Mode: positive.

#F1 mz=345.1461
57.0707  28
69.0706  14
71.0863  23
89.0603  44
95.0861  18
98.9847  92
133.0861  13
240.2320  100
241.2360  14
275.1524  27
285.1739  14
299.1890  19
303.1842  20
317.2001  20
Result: Small ions: 133.0861 C6H13O3+, 95.0861 C7H11+, 89.0603 C4H9O2+, 71.0863 C5H11+, 69.0706 C5H9+, 57.0707 C4H9+. tR 30.1 min.

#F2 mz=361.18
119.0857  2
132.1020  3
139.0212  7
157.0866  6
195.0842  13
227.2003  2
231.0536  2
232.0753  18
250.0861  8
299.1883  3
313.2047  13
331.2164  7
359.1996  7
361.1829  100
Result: Small ions: 157.0866 C8H13O3+, 119.0857 C9H11+. tR 30.2 min.

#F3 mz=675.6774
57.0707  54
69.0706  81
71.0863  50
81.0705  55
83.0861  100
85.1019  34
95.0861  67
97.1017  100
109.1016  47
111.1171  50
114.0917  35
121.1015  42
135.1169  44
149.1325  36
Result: Small ions: 149.1325 C11H17+, 135.1169 C10H15+, 121.1015 C9H13+, 114.0917 C6H12NO+, 111.1171 C8H15+, 109.1016 C8H13+, 97.1017 C7H13+, 95.0861 C7H11+, 85.1019 C6H13+, 83.0861 C6H11+, 81.0705 C6H9+, 71.0863 C5H11+, 69.0706 C5H9+, 57.0707 C4H9+. tR 30.2 min.

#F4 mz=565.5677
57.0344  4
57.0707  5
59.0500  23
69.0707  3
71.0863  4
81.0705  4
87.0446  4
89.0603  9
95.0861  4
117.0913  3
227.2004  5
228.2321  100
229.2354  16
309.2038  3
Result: Small ions: 89.0603 C4H9O2+, 59.0500 C3H7O+. tR 30.2 min.

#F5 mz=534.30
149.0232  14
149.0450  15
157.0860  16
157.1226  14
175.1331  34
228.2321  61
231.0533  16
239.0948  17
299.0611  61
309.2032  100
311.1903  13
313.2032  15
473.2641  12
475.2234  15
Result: Small ions: 157.1226 C9H17O2+, 149.0450 C5H9O5+. tR 30.2 min.

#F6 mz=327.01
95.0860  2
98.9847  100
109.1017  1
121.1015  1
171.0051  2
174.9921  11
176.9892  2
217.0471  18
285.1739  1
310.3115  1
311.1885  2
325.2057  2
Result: Unknown. tR 30.2 min.

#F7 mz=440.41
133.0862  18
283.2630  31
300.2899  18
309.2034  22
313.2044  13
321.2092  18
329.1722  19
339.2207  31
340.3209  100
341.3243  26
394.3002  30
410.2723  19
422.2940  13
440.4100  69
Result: Small ions: 133.0862 C6H13O3+. tR 30.2 min.

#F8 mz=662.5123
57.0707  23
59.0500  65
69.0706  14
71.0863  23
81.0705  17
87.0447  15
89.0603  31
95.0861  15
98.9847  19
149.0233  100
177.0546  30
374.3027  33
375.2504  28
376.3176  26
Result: Small ions: 95.0861 C7H11+, 89.0603 C4H9O2+, 87.0447 C4H7O2+, 81.0705 C6H9+, 71.0863 C5H11+, 69.0706 C5H9+, 59.0500 C3H7O+. tR 30.2 min.

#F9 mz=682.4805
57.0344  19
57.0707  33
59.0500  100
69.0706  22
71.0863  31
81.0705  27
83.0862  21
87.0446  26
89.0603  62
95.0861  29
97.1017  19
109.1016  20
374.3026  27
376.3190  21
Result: Small ions: 109.1016 C8H13+, 97.1017 C7H13+, 95.0861 C7H11+, 89.0603 C4H9O2+, 87.0446 C4H7O2+, 83.0862 C6H11+, 81.0705 C6H9+, 71.0863 C5H11+, 69.0706 C5H9+, 59.0500 C3H7O+. tR 30.3 min.

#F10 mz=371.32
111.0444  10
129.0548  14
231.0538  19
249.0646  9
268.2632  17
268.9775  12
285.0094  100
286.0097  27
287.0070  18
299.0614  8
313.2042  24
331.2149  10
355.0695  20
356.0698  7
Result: Small ions: 129.0548 C6H9O3+, 111.0444 C6H7O2+. tR 30.3 min.

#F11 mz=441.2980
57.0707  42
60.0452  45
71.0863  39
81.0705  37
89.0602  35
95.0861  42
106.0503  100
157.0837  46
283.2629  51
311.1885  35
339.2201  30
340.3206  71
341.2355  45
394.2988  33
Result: Small ions: 106.0503 C3H8NO3+, 95.0861 C7H11+, 89.0602 C4H9O2+, 81.0705 C6H9+, 71.0863 C5H11+, 60.0452 C2H6NO+, 57.0707 C4H9+. tR 30.3 min.

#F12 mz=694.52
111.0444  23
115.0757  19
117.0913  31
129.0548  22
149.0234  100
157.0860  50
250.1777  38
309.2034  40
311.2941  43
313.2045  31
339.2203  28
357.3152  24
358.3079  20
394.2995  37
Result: Small ions: 129.0548 C6H9O3+, 117.0913 C6H13O2+, 115.0757 C6H11O2+, 111.0444 C6H7O2+. tR 30.4 min.

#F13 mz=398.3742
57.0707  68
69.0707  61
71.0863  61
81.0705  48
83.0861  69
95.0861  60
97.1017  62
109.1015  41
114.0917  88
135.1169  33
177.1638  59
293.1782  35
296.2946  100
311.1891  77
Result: Small ions: 135.1169 C10H15+, 114.0917 C6H12NO+, 109.1015 C8H13+, 97.1017 C7H13+, 95.0861 C7H11+, 83.0861 C6H11+, 81.0705 C6H9+, 71.0863 C5H11+, 69.0707 C5H9+, 57.0707 C4H9+. tR 30.4 min.

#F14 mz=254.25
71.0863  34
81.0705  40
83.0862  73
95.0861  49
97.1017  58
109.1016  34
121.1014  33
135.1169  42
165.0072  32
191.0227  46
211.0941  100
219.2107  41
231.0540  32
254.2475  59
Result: Small ions: 109.1016 C8H13+, 97.1017 C7H13+, 95.0861 C7H11+, 83.0862 C6H11+, 81.0705 C6H9+, 71.0863 C5H11+. tR 30.4 min.

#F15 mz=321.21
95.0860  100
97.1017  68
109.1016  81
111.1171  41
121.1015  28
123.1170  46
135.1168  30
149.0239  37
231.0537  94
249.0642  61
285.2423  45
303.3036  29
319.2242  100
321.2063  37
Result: Small ions: 135.1168 C10H15+, 123.1170 C9H15+, 121.1015 C9H13+, 111.1171 C8H15+, 109.1016 C8H13+, 97.1017 C7H13+, 95.0860 C7H11+. tR 30.4 min.

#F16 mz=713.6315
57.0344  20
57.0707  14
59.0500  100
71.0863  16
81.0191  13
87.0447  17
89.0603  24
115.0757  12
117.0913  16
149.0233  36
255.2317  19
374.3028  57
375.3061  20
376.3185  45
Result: Small ions: 117.0913 C6H13O2+, 115.0757 C6H11O2+, 89.0603 C4H9O2+, 87.0447 C4H7O2+, 71.0863 C5H11+, 59.0500 C3H7O+, 57.0707 C4H9+. tR 30.4 min.

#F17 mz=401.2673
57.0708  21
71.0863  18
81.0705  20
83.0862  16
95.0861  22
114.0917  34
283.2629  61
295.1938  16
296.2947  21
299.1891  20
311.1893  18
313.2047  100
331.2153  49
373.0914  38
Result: Small ions: 114.0917 C6H12NO+, 95.0861 C7H11+, 83.0862 C6H11+, 81.0705 C6H9+, 71.0863 C5H11+. tR 30.4 min.

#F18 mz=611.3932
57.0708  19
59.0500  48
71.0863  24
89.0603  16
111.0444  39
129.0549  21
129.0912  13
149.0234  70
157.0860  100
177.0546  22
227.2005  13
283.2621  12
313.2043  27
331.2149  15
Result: Small ions: 129.0912 C7H13O2+, 129.0549 C6H9O3+, 111.0444 C6H7O2+, 89.0603 C4H9O2+, 71.0863 C5H11+, 59.0500 C3H7O+. tR 30.4 min.

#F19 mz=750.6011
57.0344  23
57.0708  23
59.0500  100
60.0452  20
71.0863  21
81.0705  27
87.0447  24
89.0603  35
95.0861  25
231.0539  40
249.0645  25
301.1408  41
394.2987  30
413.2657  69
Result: Small ions: 95.0861 C7H11+, 89.0603 C4H9O2+, 87.0447 C4H7O2+, 81.0705 C6H9+, 71.0863 C5H11+, 60.0452 C2H6NO+, 59.0500 C3H7O+. tR 30.4 min.

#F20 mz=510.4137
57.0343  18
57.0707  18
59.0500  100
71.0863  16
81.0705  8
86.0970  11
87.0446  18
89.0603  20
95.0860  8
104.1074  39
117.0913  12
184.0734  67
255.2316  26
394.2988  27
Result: Small ions: 117.0913 C6H13O2+, 104.1074 C5H14NO+, 95.0860 C7H11+, 89.0603 C4H9O2+, 87.0446 C4H7O2+, 86.0970 C5H12N+, 81.0705 C6H9+, 71.0863 C5H11+, 59.0500 C3H7O+, 57.0707 C4H9+, 57.0343 C3H5O+. tR 30.5 min.

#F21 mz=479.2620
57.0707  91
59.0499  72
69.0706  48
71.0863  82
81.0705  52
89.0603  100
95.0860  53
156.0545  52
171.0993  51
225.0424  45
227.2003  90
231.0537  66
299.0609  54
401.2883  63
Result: Small ions: 95.0860 C7H11+, 89.0603 C4H9O2+, 81.0705 C6H9+, 71.0863 C5H11+, 69.0706 C5H9+, 59.0499 C3H7O+, 57.0707 C4H9+. tR 30.5 min.

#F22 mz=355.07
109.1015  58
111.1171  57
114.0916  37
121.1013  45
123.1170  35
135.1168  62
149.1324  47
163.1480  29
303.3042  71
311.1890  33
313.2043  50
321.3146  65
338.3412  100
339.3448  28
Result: Small ions: 135.1168 C10H15+, 123.1170 C9H15+, 121.1013 C9H13+, 114.0916 C6H12NO+, 111.1171 C8H15+, 109.1015 C8H13+. tR 30.5 min.

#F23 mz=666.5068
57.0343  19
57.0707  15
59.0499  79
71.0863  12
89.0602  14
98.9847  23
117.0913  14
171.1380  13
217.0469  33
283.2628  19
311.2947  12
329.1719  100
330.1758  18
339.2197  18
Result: Small ions: 117.0913 C6H13O2+, 89.0602 C4H9O2+, 71.0863 C5H11+, 59.0499 C3H7O+, 57.0707 C4H9+, 57.0343 C3H5O+. tR 30.5 min.

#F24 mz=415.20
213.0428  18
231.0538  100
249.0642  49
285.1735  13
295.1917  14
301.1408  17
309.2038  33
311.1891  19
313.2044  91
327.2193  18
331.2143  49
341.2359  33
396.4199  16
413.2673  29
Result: Reads as calcium adduct ion (CaC17H33N3O6+). Confidence 0.58. tR 30.5 min.

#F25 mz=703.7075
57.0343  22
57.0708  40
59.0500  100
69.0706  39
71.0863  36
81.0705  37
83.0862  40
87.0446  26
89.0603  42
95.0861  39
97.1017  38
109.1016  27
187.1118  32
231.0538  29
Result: Small ions: 109.1016 C8H13+, 97.1017 C7H13+, 95.0861 C7H11+, 89.0603 C4H9O2+, 87.0446 C4H7O2+, 83.0862 C6H11+, 81.0705 C6H9+, 71.0863 C5H11+, 69.0706 C5H9+, 59.0500 C3H7O+, 57.0343 C3H5O+. tR 30.5 min.

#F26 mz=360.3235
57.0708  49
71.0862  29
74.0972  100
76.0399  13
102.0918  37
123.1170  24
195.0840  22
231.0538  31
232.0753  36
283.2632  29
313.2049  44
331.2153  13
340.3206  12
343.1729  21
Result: Small ions: 123.1170 C9H15+, 102.0918 C5H12NO+, 76.0399 C2H6NO2+, 74.0972 C4H12N+, 71.0862 C5H11+. tR 30.5 min.

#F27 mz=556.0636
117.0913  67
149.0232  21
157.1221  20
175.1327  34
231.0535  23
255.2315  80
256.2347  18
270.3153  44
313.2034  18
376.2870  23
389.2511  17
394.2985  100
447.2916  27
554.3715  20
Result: Small ions: 117.0913 C6H13O2+. tR 30.5 min.

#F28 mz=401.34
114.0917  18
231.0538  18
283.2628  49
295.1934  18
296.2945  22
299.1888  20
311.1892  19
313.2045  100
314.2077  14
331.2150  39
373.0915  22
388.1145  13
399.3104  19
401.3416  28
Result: Small ions: 114.0917 C6H12NO+. tR 30.5 min.

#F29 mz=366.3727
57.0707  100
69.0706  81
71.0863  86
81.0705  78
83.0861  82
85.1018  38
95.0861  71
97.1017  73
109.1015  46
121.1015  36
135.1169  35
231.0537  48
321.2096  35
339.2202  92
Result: Small ions: 135.1169 C10H15+, 121.1015 C9H13+, 109.1015 C8H13+, 97.1017 C7H13+, 95.0861 C7H11+, 85.1018 C6H13+, 83.0861 C6H11+, 81.0705 C6H9+, 71.0863 C5H11+, 69.0706 C5H9+, 57.0707 C4H9+. tR 30.5 min.

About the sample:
Source: Theonella swinhoei
Instrument: Q Exactive
Preparation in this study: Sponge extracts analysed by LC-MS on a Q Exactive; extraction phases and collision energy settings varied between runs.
Dataset: Theonella swinhoei (white chemotype)
Repository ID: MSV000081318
